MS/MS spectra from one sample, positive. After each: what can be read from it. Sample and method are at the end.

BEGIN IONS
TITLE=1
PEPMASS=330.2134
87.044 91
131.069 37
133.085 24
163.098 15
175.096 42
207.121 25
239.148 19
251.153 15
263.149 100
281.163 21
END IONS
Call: Fragments with one fitting formula: 87.044 C4H7O2+. Formula: undetermined. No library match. Observed at 2.2 min.

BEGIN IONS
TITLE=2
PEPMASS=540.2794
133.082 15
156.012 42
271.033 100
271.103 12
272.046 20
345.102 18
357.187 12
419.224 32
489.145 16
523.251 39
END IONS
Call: Mass differences fit NH3 to 523.251. Formula: undetermined. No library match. Observed at 2.4 min.

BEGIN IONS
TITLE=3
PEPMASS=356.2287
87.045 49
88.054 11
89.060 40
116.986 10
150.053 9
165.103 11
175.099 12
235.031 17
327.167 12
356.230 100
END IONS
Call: Fragments with one fitting formula: 89.060 C4H9O2+. Possible markers: 89.060 (polyethylene glycol unit). Formula: undetermined. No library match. Observed at 2.8 min.

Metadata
Organism or sample type: Homo sapiens
Mass spectrometer: maXis
Preparation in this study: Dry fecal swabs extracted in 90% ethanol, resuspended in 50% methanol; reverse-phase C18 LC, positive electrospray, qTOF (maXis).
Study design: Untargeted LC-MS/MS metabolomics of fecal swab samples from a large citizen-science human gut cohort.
Material: feces
Clinical group: healthy
Extract: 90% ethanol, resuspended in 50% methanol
Data set: AmericanGut3K dataset
Tags: Fecal
